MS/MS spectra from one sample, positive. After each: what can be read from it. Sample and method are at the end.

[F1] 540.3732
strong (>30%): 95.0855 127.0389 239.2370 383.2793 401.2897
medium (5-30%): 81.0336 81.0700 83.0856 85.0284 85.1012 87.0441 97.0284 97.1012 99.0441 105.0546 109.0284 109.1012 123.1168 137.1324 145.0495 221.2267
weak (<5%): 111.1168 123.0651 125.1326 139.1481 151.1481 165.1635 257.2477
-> Likely formula C26H50O10 ([M+NH4]+, ion C26H54NO10+). Retention time: 359 s.
Peak assignments: 81.0336 = C5H5O+; 81.0700 = C6H9+; 83.0856 = C6H11+; 85.0284 = C4H5O2+; 85.1012 = C6H13+; 87.0441 = C4H7O2+; 95.0855 = C7H11+; 97.0284 = C5H5O2+; 97.1012 = C7H13+; 99.0441 = C5H7O2+; 105.0546 = C4H9O3+; 109.0284 = C6H5O2+; 109.1012 = C8H13+; 111.1168 = C8H15+; 123.1168 = C9H15+; 125.1326 = C9H17+; 127.0389 = C6H7O3+; 137.1324 = C10H17+; 145.0495 = C6H9O4+; 221.2267 = C16H29+; 239.2370 = C16H31O+

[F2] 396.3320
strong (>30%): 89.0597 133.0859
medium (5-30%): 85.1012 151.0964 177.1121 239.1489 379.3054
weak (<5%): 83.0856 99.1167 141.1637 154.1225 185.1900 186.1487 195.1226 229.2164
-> Tentatively 2-[2-[2-[2-(2-decoxyethoxy)ethoxy]ethoxy]ethoxy]ethanol, CCCCCCCCCCOCCOCCOCCOCCOCCO or a related isomer (C20H42O6, [M+NH4]+). Class: Organooxygen compounds. Retention time: 359 s.
Peak assignments: 85.1012 = C6H13+; 89.0597 = C4H9O2+; 133.0859 = C6H13O3+; 151.0964 = C6H15O4+; 177.1121 = C8H17O4+; 239.1489 = C10H23O6+ (C10H23N lost); 379.3054 = C20H43O6+ (NH3 lost)
Structure candidates for C20H42O6 [M+NH4]+, most likely first: 2-[2-[2-[2-(2-decoxyethoxy)ethoxy]ethoxy]ethoxy]ethanol, CCCCCCCCCCOCCOCCOCCOCCOCCO (0.51); CCCCC(C)CCCCOCCOCCOCCOCCOCCO (0.06); CCCCCCC(C)CCOCCOCCOCCOCCOCCO (0.05); CC(C)CCCCCCCOCCOCCOCCOCCOCCO (0.04); CCCCCC(C)CCCOCCOCCOCCOCCOCCO (0.04); something else (0.30)

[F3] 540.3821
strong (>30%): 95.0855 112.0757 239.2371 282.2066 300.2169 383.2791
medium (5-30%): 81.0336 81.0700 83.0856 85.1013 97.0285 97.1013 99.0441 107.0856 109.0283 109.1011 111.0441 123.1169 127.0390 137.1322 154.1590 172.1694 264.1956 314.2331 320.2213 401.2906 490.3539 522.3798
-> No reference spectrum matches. Formula candidates: C29H54N3O4S+, score 0.12. Low-mass fragments fit 172.1694 C10H22NO+, 154.1590 C10H20N+, 137.1322 C10H17+, 127.0390 C6H7O3+, 123.1169 C9H15+, 112.0757 C6H10NO+, 111.0441 C6H7O2+, 109.1011 C8H13+, 109.0283 C6H5O2+, 107.0856 C8H11+, 99.0441 C5H7O2+, 97.1013 C7H13+, 97.0285 C5H5O2+, 95.0855 C7H11+, 85.1013 C6H13+, 83.0856 C6H11+, 81.0700 C6H9+, 81.0336 C5H5O+. Retention time: 361 s.

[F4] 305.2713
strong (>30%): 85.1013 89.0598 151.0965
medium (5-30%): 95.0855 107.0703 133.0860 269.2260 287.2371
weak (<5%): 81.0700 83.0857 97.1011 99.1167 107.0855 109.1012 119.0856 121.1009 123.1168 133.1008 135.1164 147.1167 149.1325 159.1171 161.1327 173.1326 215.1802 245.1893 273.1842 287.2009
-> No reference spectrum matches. No formula scored well. Low-mass fragments fit 95.0855 C7H11+, 89.0598 C4H9O2+, 85.1013 C6H13+. Possible markers: 89.0598 (polyethylene glycol unit). Retention time: 366 s.

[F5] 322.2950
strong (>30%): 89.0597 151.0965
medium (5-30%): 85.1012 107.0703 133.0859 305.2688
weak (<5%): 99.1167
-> Tentatively 2-[2-(2-undecoxyethoxy)ethoxy]ethanol, CCCCCCCCCCCOCCOCCOCCO or a related isomer (C17H36O4, [M+NH4]+). Retention time: 370 s.
Peak assignments: 85.1012 = C6H13+; 107.0703 = C4H11O3+; 151.0965 = C6H15O4+ (C11H25N lost); 305.2688 = C17H37O4+ (NH3 lost)
Structure candidates for C17H36O4 [M+NH4]+, most likely first: 2-[2-(2-undecoxyethoxy)ethoxy]ethanol, CCCCCCCCCCCOCCOCCOCCO (0.69); 2-[2-[2-(9-methyldecoxy)ethoxy]ethoxy]ethanol, CC(C)CCCCCCCCOCCOCCOCCO (0.07); something else (0.24)

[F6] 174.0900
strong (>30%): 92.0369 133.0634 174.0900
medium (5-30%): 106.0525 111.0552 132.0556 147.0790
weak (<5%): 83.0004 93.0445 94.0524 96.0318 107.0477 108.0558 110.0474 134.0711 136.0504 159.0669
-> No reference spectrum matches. No formula scored well. Mass differences fit HCN to 147.0790. Low-mass fragments fit 132.0556 C7H6N3+. Retention time: 371 s.

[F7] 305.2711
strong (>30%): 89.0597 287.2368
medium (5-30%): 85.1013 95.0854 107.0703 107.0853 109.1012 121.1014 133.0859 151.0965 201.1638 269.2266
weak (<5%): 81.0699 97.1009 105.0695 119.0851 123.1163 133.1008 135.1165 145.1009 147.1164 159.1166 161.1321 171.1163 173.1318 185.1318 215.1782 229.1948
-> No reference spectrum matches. No formula scored well. Low-mass fragments fit 95.0854 C7H11+, 89.0597 C4H9O2+, 85.1013 C6H13+. Possible markers: 89.0597 (polyethylene glycol unit). Retention time: 371 s.

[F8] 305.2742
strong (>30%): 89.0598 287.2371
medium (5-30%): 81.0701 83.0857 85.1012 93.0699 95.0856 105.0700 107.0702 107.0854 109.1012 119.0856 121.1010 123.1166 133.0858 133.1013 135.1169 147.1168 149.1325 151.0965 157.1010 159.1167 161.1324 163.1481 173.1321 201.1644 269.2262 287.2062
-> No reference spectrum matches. No formula scored well. Low-mass fragments fit 105.0700 C8H9+, 95.0856 C7H11+, 93.0699 C7H9+, 89.0598 C4H9O2+, 85.1012 C6H13+, 83.0857 C6H11+, 81.0701 C6H9+. Possible markers: 89.0598 (polyethylene glycol unit). Retention time: 374 s.

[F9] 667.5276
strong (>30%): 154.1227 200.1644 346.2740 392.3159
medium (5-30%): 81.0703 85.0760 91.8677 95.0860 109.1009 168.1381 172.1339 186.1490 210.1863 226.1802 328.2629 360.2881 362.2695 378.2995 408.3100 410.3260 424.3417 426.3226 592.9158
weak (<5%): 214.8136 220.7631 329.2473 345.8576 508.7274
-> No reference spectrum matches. No formula scored well. Low-mass fragments fit 168.1381 C10H18NO+, 154.1227 C9H16NO+, 109.1009 C8H13+, 95.0860 C7H11+, 85.0760 C4H9N2+, 81.0703 C6H9+. Retention time: 374 s.

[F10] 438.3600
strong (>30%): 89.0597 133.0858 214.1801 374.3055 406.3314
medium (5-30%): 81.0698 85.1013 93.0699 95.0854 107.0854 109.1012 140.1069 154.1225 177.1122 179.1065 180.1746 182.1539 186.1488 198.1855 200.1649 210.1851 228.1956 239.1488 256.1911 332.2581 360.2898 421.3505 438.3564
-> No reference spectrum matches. No formula scored well. Low-mass fragments fit 154.1225 C9H16NO+, 140.1069 C8H14NO+, 133.0858 C6H13O3+, 109.1012 C8H13+, 107.0854 C8H11+, 95.0854 C7H11+, 93.0699 C7H9+, 89.0597 C4H9O2+, 85.1013 C6H13+, 81.0698 C6H9+. Possible markers: 133.0858 (polyethylene glycol unit), 89.0597 (polyethylene glycol unit). Retention time: 382 s.

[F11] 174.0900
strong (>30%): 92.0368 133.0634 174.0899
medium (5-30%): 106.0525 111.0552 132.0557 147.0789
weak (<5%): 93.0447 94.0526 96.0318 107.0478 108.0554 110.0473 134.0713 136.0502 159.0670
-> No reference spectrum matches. No formula scored well. Mass differences fit HCN to 147.0789. Low-mass fragments fit 132.0557 C7H6N3+. Retention time: 382 s.

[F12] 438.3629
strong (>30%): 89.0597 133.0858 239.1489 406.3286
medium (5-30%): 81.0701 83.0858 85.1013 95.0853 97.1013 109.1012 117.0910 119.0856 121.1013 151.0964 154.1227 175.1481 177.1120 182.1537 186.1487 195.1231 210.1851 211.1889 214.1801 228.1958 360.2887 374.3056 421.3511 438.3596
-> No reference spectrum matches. No formula scored well. Low-mass fragments fit 154.1227 C9H16NO+, 151.0964 C6H15O4+, 133.0858 C6H13O3+, 121.1013 C9H13+, 119.0856 C9H11+, 117.0910 C6H13O2+, 109.1012 C8H13+, 97.1013 C7H13+, 95.0853 C7H11+, 89.0597 C4H9O2+, 85.1013 C6H13+, 83.0858 C6H11+, 81.0701 C6H9+. Possible markers: 133.0858 (polyethylene glycol unit), 89.0597 (polyethylene glycol unit). Retention time: 384 s.

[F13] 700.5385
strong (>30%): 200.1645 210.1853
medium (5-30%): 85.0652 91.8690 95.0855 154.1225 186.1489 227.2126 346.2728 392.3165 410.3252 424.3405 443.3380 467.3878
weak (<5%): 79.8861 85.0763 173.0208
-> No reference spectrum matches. No formula scored well. Low-mass fragments fit 154.1225 C9H16NO+, 95.0855 C7H11+, 85.0652 C5H9O+. Retention time: 387 s.

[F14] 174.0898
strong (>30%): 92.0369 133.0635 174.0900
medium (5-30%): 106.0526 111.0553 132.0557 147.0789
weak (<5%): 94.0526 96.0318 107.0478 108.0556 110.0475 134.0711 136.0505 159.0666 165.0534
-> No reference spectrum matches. No formula scored well. Low-mass fragments fit 132.0557 C7H6N3+. Retention time: 387 s.

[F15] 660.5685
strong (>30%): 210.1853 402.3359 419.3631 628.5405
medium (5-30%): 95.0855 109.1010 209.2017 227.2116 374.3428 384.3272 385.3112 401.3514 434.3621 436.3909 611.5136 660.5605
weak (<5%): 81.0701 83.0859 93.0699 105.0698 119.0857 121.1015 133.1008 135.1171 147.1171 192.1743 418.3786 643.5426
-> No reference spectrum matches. Formula candidates: C40H74N3O4+, score 0.51. Under C40H74N3O4+: fragment formulas: 628.5405 C39H70N3O3+, 611.5136 C39H67N2O3+, 434.3621 C27H48NO3+, 419.3631 C26H47N2O2+, 418.3786 C26H48N3O+, 402.3359 C26H44NO2+, 401.3514 C26H45N2O+, 385.3112 C26H41O2+, 384.3272 C26H42NO+, 374.3428 C25H44NO+, 227.2116 C13H27N2O+, 210.1853 C13H24NO+, 209.2017 C13H25N2+, 192.1743 C13H22N+, 147.1171 C11H15+, 109.1010 C8H13+, 105.0698 C8H9+, 95.0855 C7H11+, 93.0699 C7H9+, 81.0701 C6H9+. Retention time: 392 s.

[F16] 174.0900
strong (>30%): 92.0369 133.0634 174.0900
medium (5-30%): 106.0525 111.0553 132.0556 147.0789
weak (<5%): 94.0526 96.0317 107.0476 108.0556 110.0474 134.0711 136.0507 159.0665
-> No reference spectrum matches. No formula scored well. Mass differences fit HCN to 147.0789. Low-mass fragments fit 132.0556 C7H6N3+. Retention time: 393 s.

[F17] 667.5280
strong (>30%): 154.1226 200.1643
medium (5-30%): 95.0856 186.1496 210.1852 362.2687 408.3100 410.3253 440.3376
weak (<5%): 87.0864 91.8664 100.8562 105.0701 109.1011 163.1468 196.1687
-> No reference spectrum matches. No formula scored well. Low-mass fragments fit 154.1226 C9H16NO+, 95.0856 C7H11+. Retention time: 395 s.

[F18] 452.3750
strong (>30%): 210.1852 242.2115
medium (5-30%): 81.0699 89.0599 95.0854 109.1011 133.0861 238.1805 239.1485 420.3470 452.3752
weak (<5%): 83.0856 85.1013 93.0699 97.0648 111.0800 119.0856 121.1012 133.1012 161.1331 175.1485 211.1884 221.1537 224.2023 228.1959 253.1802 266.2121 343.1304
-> Ion formula probably C27H50NO4+. Retention time: 397 s.
Peak assignments: 81.0699 = C6H9+; 83.0856 = C6H11+; 95.0854 = C7H11+; 109.1011 = C8H13+; 210.1852 = C13H24NO+; 221.1537 = C14H21O2+; 238.1805 = C14H24NO2+; 242.2115 = C14H28NO2+; 253.1802 = C15H25O3+ (C12H25NO lost); 420.3470 = C26H46NO3+ (CH4O lost); 452.3752 = C27H50NO4+ (precursor)

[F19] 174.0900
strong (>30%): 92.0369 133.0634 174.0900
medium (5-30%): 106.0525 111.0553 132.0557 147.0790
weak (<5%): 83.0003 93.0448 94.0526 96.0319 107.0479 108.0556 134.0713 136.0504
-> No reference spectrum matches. No formula scored well. Mass differences fit HCN to 147.0790. Low-mass fragments fit 132.0557 C7H6N3+. Retention time: 398 s.

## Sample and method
Source given for the study: environmental samples
Acquired on: Q Exactive
Method: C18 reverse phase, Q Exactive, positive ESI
Extract: solid phase extraction (PPL), methanol
Material: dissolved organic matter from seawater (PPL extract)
Title: Lab ETNP 2017 and 2018
Tags: DOM, marine metabolomes
